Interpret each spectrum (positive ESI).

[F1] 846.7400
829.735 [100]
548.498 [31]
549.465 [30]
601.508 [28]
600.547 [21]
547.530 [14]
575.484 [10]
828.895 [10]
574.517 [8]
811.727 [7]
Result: Tentative composition C53H98NO6+. The selected precursor is its M+2 isotope peak. RT = 26.6 min

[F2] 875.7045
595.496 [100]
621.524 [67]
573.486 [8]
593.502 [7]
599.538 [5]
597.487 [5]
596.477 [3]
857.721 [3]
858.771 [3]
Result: Ion formula C55H96NaO6+; adduct and structure open. A better scan would help confirm this. RT = 26.6 min

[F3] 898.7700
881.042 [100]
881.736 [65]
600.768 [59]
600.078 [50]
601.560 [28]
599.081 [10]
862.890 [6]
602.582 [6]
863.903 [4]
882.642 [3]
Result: Tentative composition C57H102NO6+. The selected precursor is its M+2 isotope peak. RT = 26.7 min

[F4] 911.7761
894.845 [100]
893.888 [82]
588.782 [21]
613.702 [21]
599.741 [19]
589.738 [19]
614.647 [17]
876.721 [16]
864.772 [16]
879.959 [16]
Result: Tentative composition C57H103N2O6+. Another ion of the same compound would help confirm this. RT = 26.7 min

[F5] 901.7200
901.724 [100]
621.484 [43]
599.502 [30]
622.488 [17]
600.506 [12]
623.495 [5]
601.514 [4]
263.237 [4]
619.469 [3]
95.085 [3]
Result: Tentative composition C57H98NaO6+. RT = 26.7 min

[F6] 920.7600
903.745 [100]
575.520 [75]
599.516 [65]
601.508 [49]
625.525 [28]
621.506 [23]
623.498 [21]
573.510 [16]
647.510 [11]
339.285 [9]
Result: Tentative composition C59H102NO6+. RT = 26.7 min

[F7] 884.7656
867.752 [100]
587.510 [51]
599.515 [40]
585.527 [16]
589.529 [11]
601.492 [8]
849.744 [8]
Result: Tentative composition C56H102NO6+. RT = 26.9 min

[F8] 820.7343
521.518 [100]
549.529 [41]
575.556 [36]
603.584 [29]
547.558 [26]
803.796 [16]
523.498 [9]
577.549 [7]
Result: Tentative composition C51H98NO6+. RT = 27.0 min

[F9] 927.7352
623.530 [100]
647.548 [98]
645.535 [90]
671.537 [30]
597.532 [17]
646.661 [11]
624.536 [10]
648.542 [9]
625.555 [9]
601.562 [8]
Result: Ion formula C59H100NaO6+; adduct and structure open. A better scan would help confirm this. RT = 27.0 min

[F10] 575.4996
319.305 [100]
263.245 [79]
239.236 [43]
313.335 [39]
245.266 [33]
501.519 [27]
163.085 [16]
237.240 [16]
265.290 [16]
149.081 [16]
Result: Tentative composition C37H67O4+. A better scan would help confirm this. Some main peaks are unassigned, so the spectrum may be mixed. RT = 27.1 min

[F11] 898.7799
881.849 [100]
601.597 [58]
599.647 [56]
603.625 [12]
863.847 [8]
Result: Ion formula C57H104NO6+; adduct and structure open. A better scan would help confirm this. RT = 27.2 min

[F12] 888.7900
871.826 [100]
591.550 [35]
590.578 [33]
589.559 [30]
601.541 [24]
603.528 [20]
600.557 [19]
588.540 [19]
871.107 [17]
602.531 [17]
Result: Tentative composition C56H104NO6+. The selected precursor is its M+2 isotope peak. RT = 27.4 min

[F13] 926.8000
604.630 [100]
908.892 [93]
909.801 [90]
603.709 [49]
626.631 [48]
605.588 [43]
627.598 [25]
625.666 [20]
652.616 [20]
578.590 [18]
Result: Tentative composition C59H106NO6+. The selected precursor is its M+2 isotope peak. RT = 27.4 min

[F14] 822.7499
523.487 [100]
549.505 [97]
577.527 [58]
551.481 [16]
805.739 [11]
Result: Tentative composition C51H100NO6+. A better scan would help confirm this. RT = 27.5 min

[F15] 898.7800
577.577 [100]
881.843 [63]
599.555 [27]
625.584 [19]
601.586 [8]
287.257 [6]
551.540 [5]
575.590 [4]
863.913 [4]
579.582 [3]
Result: Tentative composition C57H104NO6+. RT = 27.5 min

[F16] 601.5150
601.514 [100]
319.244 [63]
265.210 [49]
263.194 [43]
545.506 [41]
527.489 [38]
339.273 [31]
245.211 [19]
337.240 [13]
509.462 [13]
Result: Tentative composition C39H69O4+. A better scan would help confirm this. Some main peaks are unassigned, so the spectrum may be mixed. RT = 27.6 min

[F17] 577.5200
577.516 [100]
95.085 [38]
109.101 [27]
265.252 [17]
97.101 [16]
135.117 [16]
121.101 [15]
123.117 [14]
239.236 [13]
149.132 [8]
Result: Fragments with one fitting formula: 149.132 C11H17+, 135.117 C10H15+, 123.117 C9H15+, 121.101 C9H13+, 109.101 C8H13+, 97.101 C7H13+, 95.085 C7H11+. RT = 27.6 min

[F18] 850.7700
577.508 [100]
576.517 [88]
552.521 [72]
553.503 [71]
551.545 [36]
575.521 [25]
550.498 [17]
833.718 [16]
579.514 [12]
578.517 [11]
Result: Ion formula C53H102NO6+; adduct and structure open. The selected precursor is its M+2 isotope peak. RT = 27.6 min

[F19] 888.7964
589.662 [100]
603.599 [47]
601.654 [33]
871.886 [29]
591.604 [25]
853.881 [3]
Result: Tentative composition C56H106NO6+. RT = 27.7 min

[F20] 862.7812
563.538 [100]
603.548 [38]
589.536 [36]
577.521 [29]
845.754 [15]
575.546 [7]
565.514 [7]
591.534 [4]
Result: Tentative composition C54H104NO6+. RT = 27.7 min

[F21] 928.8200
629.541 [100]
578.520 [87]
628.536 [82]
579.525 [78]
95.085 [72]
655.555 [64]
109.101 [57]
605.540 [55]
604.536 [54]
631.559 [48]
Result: Ion formula C59H108NO6+; adduct and structure open. The selected precursor is its M+2 isotope peak. RT = 27.7 min

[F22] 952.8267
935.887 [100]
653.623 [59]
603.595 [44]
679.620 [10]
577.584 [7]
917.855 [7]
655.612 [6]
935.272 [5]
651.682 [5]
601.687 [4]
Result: Ion formula C61H110NO6+; adduct and structure open. A better scan would help confirm this. RT = 27.8 min

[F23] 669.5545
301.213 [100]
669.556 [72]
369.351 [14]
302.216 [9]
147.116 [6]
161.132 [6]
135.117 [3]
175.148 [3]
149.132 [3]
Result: Fragments: 369.351 C27H45+, 301.213 C18H30NaO2+, 161.132 C12H17+, 147.116 C11H15+. Tentatively the lipid CE 18:3 (C45H74O2, [M+Na]+). RT = 27.8 min

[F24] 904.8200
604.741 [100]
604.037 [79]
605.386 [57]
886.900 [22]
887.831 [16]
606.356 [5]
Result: Tentative composition C57H108NO6+. The selected precursor is its M+2 isotope peak. RT = 27.9 min

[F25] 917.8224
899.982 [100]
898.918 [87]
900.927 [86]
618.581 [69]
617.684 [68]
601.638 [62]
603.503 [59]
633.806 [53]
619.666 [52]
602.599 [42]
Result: Tentative composition C57H109N2O6+. A better scan would help confirm this. RT = 28.0 min

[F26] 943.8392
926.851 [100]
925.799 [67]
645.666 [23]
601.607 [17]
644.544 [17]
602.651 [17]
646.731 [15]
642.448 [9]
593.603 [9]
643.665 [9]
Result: Tentative composition C59H111N2O6+. Another ion of the same compound would help confirm this. RT = 28.0 min

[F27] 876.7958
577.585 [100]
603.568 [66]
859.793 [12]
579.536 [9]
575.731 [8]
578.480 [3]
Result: Tentative composition C55H106NO6+. RT = 28.1 min

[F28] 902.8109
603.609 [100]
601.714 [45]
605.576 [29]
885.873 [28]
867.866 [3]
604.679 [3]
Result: Tentative composition C57H108NO6+. A better scan would help confirm this. RT = 28.1 min

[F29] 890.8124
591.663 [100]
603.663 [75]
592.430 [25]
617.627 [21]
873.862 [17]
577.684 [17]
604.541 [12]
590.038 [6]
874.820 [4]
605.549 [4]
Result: Tentative composition C56H108NO6+. RT = 28.2 min

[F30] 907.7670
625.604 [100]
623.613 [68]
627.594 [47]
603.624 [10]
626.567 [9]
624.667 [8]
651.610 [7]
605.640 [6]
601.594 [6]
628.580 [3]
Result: Ion formula C57H104NaO6+; adduct and structure open. A better scan would help confirm this. RT = 28.2 min

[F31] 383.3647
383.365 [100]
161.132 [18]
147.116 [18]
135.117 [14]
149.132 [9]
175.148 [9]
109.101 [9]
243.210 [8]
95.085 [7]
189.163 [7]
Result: Peaks explained: 175.148 C13H19+, 161.132 C12H17+, 149.132 C11H17+, 147.116 C11H15+, 135.117 C10H15+, 109.101 C8H13+. Ion formula C28H47+; adduct and structure open. Class: Steroids and steroid derivatives. RT = 28.2 min.
Ranked candidates: Campesterol, CC(C)C(C)CCC(C)C1CCC2C3CC=C4CC(O)CCC4(C)C3CCC12C as [M+H-H2O]+: 30%; 6alpha-hydroxycampestanol, CC(C)C(C)CCC(C)C1CCC2C3CC(O)C4CC(O)CCC4(C)C3CCC12C as [M+H-2H2O]+: 4%; not listed: 66%

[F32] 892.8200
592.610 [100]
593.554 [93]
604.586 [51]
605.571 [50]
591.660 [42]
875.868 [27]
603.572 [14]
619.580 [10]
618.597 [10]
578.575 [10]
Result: Tentative composition C56H108NO6+. The selected precursor is its M+2 isotope peak. RT = 28.2 min

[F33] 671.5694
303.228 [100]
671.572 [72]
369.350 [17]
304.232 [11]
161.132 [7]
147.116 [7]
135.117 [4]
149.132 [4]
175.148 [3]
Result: Fragment formulas: 369.350 C27H45+, 303.228 C18H32NaO2+, 161.132 C12H17+, 147.116 C11H15+. Tentatively the lipid CE 18:2 (C45H76O2, [M+Na]+). RT = 28.3 min

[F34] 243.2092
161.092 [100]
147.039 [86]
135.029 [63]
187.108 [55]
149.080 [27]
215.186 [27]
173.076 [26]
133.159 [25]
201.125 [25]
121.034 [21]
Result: Ion formula C18H27+; adduct and structure open. A better scan would help confirm this. Some main peaks are unassigned, so the spectrum may be mixed. RT = 28.3 min

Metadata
Sample origin: Homo sapiens
Mass spectrometer: LTQ Velos ETD
Preparation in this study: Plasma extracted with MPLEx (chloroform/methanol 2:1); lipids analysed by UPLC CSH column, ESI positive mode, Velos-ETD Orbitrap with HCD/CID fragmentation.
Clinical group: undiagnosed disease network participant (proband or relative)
Method: LC-MS/MS lipidomics, positive mode
Material: blood plasma
Data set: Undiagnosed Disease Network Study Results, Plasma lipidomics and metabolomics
